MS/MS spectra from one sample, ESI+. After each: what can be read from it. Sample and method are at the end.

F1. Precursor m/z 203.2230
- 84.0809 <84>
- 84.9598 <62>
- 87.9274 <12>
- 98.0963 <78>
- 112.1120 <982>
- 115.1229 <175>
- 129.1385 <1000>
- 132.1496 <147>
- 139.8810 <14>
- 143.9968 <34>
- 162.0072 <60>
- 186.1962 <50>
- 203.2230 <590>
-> [M+H]+ of C10H26N4; best candidate, uncertain: Thermospermine, NCCCCNCCCNCCCN. Class: Organonitrogen compounds. Confidence 0.53. Eluted at 74 s.
Peak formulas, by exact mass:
- m/z 203.2230 C10H27N4+ (precursor)
- m/z 186.1962 C10H24N3+ (NH3 lost)
- m/z 132.1496 C6H18N3+ (C4H9N lost)
- m/z 129.1385 C7H17N2+ (C3H10N2 lost)
- m/z 115.1229 C6H15N2+ (C4H12N2 lost)
- m/z 98.0963 C6H12N+
- m/z 84.0809 C5H10N+
Candidates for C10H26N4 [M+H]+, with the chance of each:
- Thermospermine, NCCCCNCCCNCCCN 53%
- Spermine, NCCCNCCCCNCCCN 3%
- none of these 44%

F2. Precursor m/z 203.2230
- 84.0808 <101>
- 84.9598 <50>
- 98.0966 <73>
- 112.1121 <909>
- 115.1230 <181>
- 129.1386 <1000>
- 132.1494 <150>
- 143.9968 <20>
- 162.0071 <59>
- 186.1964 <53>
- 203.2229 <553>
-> [M+H]+ of C10H26N4; best candidate, uncertain: Thermospermine, NCCCCNCCCNCCCN. Class: Organonitrogen compounds. Confidence 0.53. Eluted at 79 s.
Peak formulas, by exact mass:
- m/z 203.2229 C10H27N4+ (precursor)
- m/z 186.1964 C10H24N3+ (NH3 lost)
- m/z 132.1494 C6H18N3+ (C4H9N lost)
- m/z 129.1386 C7H17N2+ (C3H10N2 lost)
- m/z 115.1230 C6H15N2+ (C4H12N2 lost)
- m/z 98.0966 C6H12N+
- m/z 84.0808 C5H10N+
Candidates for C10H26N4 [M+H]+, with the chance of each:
- Thermospermine, NCCCCNCCCNCCCN 53%
- Spermine, NCCCNCCCCNCCCN 3%
- none of these 44%

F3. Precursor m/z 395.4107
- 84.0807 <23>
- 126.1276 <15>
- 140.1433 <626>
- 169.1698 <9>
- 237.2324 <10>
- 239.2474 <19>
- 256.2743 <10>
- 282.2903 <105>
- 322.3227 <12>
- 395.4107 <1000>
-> [M+H]+ of C24H50N4, probably HALS: 61260-55-7, CC1(C)CC(NCCCCCCNC2CC(C)(C)NC(C)(C)C2)CC(C)(C)N1. Confidence 0.74. Eluted at 85 s.
Peak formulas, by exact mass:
- m/z 395.4107 C24H51N4+ (precursor)
- m/z 282.2903 C17H36N3+
- m/z 140.1433 C9H18N+
Candidates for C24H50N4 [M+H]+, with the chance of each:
- HALS: 61260-55-7, CC1(C)CC(NCCCCCCNC2CC(C)(C)NC(C)(C)C2)CC(C)(C)N1 74%
- CC1NC(C)(C)CC(NCCCCCCNC2CC(C)(C)NC(C)C2C)C1C 5%
- none of these 21%

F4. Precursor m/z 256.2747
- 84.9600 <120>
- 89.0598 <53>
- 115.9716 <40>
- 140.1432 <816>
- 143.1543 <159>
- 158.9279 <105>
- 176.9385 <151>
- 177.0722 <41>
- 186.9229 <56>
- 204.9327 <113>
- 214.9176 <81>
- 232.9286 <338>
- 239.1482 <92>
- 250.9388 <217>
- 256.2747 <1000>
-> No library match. No formula scored well. Small ions: 143.1543 C8H19N2+, 140.1432 C9H18N+. Eluted at 96 s.

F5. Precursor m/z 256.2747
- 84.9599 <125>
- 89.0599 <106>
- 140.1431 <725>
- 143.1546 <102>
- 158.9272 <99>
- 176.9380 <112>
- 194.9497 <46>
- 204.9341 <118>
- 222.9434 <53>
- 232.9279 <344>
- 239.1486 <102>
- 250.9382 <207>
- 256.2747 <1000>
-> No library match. No formula scored well. Small ions: 143.1546 C8H19N2+, 140.1431 C9H18N+. Eluted at 91 s.

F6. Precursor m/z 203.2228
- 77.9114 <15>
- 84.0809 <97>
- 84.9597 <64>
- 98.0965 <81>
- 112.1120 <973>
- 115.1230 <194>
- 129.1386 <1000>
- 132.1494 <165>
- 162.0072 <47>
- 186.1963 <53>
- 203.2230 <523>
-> [M+H]+ of C10H26N4; best candidate, uncertain: Thermospermine, NCCCCNCCCNCCCN. Class: Organonitrogen compounds. Confidence 0.53. Eluted at 89 s.
Peak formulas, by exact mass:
- m/z 203.2230 C10H27N4+ (precursor)
- m/z 186.1963 C10H24N3+ (NH3 lost)
- m/z 132.1494 C6H18N3+ (C4H9N lost)
- m/z 129.1386 C7H17N2+ (C3H10N2 lost)
- m/z 115.1230 C6H15N2+ (C4H12N2 lost)
- m/z 98.0965 C6H12N+
- m/z 84.0809 C5H10N+
Candidates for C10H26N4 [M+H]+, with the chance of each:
- Thermospermine, NCCCCNCCCNCCCN 53%
- Spermine, NCCCNCCCCNCCCN 3%
- none of these 44%

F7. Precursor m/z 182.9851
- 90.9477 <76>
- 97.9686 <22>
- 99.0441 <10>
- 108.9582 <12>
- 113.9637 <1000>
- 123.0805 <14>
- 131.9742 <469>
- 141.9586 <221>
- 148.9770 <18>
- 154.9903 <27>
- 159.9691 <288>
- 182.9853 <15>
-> Reads as inorganic or metal-containing ion. Confidence 0.80. Eluted at 102 s.

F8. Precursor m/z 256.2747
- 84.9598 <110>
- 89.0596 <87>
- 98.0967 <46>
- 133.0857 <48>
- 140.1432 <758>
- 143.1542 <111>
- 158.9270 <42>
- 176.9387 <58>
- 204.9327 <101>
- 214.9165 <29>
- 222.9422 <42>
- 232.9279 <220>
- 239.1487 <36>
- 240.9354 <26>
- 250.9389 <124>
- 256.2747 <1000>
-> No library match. No formula scored well. Small ions: 143.1542 C8H19N2+, 140.1432 C9H18N+, 98.0967 C6H12N+. Eluted at 76 s.

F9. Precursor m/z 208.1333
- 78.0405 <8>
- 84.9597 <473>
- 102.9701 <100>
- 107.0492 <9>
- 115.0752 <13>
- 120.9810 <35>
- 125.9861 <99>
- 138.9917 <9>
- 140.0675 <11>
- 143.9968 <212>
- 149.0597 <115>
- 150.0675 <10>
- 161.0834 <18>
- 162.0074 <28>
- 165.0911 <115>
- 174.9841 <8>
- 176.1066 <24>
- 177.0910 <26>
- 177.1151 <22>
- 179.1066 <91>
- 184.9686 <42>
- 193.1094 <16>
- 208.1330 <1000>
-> Ion formula C12H18NO2+; adduct and structure open. Eluted at 103 s.

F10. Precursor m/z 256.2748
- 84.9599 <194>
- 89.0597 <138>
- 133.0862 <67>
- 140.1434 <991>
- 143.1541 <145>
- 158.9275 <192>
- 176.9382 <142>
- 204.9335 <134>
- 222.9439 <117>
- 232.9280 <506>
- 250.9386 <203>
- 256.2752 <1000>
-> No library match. No formula scored well. Small ions: 143.1541 C8H19N2+, 140.1434 C9H18N+. Eluted at 102 s.

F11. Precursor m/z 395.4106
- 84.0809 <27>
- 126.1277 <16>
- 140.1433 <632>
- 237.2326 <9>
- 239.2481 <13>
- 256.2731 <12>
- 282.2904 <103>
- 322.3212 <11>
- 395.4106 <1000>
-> [M+H]+ of C24H50N4, probably HALS: 61260-55-7, CC1(C)CC(NCCCCCCNC2CC(C)(C)NC(C)(C)C2)CC(C)(C)N1. Confidence 0.74. Eluted at 80 s.
Peak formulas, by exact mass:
- m/z 395.4106 C24H51N4+ (precursor)
- m/z 282.2904 C17H36N3+
- m/z 140.1433 C9H18N+
- m/z 84.0809 C5H10N+ tetrahydropyridinium (piperidine type)
Candidates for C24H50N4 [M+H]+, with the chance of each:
- HALS: 61260-55-7, CC1(C)CC(NCCCCCCNC2CC(C)(C)NC(C)(C)C2)CC(C)(C)N1 74%
- CC1NC(C)(C)CC(NCCCCCCNC2CC(C)(C)NC(C)C2C)C1C 5%
- none of these 21%

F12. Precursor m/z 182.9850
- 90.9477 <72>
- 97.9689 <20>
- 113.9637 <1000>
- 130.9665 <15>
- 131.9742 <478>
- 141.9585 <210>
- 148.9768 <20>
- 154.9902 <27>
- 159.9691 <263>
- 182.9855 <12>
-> Reads as inorganic or metal-containing ion. Confidence 0.80. Eluted at 91 s.

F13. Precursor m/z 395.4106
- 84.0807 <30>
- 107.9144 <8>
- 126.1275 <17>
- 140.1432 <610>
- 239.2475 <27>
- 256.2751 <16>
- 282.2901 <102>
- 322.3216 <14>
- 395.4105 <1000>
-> [M+H]+ of C24H50N4, probably HALS: 61260-55-7, CC1(C)CC(NCCCCCCNC2CC(C)(C)NC(C)(C)C2)CC(C)(C)N1. Confidence 0.74. Eluted at 95 s.
Peak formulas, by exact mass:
- m/z 395.4105 C24H51N4+ (precursor)
- m/z 282.2901 C17H36N3+
- m/z 239.2475 C15H31N2+
- m/z 140.1432 C9H18N+
- m/z 84.0807 C5H10N+ tetrahydropyridinium (piperidine type)
Candidates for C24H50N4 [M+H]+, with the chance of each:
- HALS: 61260-55-7, CC1(C)CC(NCCCCCCNC2CC(C)(C)NC(C)(C)C2)CC(C)(C)N1 74%
- CC1NC(C)(C)CC(NCCCCCCNC2CC(C)(C)NC(C)C2C)C1C 5%
- none of these 21%

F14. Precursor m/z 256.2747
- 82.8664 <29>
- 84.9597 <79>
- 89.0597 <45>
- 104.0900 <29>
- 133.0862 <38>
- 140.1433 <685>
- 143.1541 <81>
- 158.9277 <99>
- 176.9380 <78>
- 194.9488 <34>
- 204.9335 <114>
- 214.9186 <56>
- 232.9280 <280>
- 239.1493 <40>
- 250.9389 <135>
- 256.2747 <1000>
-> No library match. No formula scored well. Small ions: 143.1541 C8H19N2+, 140.1433 C9H18N+. Eluted at 86 s.

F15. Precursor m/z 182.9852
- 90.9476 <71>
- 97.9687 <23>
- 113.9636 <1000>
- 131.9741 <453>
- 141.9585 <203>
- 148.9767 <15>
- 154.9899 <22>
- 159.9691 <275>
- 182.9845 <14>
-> Reads as inorganic or metal-containing ion. Confidence 0.80. Eluted at 76 s.

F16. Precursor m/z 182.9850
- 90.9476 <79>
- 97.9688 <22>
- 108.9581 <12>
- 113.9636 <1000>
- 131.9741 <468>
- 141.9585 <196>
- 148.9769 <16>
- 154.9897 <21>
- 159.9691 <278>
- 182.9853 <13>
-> Reads as inorganic or metal-containing ion. Confidence 0.80. Eluted at 97 s.

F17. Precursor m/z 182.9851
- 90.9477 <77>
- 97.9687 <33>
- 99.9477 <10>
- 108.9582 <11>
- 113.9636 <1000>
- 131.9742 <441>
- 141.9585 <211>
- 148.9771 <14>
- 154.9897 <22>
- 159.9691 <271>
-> Reads as inorganic or metal-containing ion. Confidence 0.80. Eluted at 81 s.

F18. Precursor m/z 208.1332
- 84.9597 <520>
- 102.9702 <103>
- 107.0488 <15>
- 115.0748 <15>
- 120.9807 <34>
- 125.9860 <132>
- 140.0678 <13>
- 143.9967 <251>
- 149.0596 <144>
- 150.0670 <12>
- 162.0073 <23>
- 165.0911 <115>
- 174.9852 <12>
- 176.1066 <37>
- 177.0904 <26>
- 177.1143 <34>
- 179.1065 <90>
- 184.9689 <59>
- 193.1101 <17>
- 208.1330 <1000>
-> Best ion formula, uncertain: C12H18NO2+. Eluted at 98 s.

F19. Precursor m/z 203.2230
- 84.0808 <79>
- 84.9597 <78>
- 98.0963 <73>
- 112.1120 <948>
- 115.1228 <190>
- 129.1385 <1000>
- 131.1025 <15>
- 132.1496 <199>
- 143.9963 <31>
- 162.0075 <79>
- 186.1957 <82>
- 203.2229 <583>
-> [M+H]+ of C10H26N4; best candidate, uncertain: Thermospermine, NCCCCNCCCNCCCN. Class: Organonitrogen compounds. Confidence 0.53. Eluted at 97 s.
Peak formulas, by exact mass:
- m/z 203.2229 C10H27N4+ (precursor)
- m/z 186.1957 C10H24N3+ (NH3 lost)
- m/z 132.1496 C6H18N3+ (C4H9N lost)
- m/z 129.1385 C7H17N2+ (C3H10N2 lost)
- m/z 115.1228 C6H15N2+ (C4H12N2 lost)
- m/z 98.0963 C6H12N+
- m/z 84.0808 C5H10N+
Candidates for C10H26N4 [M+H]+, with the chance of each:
- Thermospermine, NCCCCNCCCNCCCN 53%
- Spermine, NCCCNCCCCNCCCN 3%
- none of these 44%

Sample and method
Species: Tunicata
Acquired on: 6545 Q-TOF LC/MS
Preparation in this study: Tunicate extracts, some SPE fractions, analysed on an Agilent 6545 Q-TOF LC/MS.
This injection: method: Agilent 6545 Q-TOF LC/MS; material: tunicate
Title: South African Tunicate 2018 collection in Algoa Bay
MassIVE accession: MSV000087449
